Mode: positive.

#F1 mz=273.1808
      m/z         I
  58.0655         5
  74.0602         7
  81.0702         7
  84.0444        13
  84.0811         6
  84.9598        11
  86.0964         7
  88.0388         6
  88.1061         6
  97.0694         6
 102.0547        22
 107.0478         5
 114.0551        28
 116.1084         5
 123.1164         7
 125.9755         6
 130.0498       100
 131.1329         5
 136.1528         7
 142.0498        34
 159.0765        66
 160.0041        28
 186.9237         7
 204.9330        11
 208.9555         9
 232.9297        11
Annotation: C13H25N2O4+; most likely C13H24N2O4 as [M+H]+. No structure assigned. Likely class: Carboxylic acids and derivatives. Observed at 146 s.
Annotated peaks: 159.0765 C6H11N2O3+; 142.0498 C6H8NO3+; 130.0498 C5H8NO3+; 123.1164 C9H15+; 114.0551 C5H8NO2+; 102.0547 C4H8NO2+; 88.0388 C3H6NO2+; 86.0964 C5H12N+; 84.0811 C5H10N+; 84.0444 C4H6NO+; 81.0702 C6H9+; 74.0602 C3H8NO+; 58.0655 C3H8N+
Structure candidates for C13H24N2O4 [M+H]+, most likely first: 21% CCCCCC(=O)CCNC(CCC(N)=O)C(=O)O (in silico); 79% other

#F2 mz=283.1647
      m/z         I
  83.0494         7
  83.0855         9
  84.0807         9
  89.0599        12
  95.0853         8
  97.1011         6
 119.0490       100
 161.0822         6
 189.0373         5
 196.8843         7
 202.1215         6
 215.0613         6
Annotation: Ranked ion formulas (unconfirmed): C14H23N2O4+ (69% of fragment height). If right, neutral C14H22N2O4, [M+H]+. Assuming C14H23N2O4+: fragments: 119.0490 C8H7O+, 97.1011 C7H13+, 95.0853 C7H11+, 84.0807 C5H10N+, 83.0855 C6H11+, 83.0494 C5H7O+. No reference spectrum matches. Observed at 152 s.

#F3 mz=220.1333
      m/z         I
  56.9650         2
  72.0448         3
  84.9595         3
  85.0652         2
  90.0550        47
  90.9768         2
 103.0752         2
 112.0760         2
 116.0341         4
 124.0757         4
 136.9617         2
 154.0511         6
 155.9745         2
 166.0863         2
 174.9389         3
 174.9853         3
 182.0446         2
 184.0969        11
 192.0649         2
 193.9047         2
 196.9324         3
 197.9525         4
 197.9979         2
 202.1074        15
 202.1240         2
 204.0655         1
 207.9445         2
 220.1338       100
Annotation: Best ion formula, uncertain: C13H18NO2+. Observed at 40 s.
Annotated peaks: 220.1338 C13H18NO2+ precursor; 166.0863 C9H12NO2+; 124.0757 C7H10NO+; 112.0760 C6H10NO+; 103.0752 C5H11O2+; 90.0550 C3H8NO2+; 85.0652 C5H9O+; 72.0448 C3H6NO+

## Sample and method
Organism or sample type: Mus musculus
Mass spectrometer: Q Exactive
Study design: Mouse serum metabolomics comparing sleep-deprived mice with controls. Serum was collected at necropsy and analysed by untargeted LC-MS/MS in positive mode.
This injection: extract: methanol-water (4:1); method: C18 reverse phase, positive mode, Q Exactive; health: healthy; material: serum; treatment: control (no sleep deprivation); strain: C57BL/6N
Dataset: ONR Primary - plasma
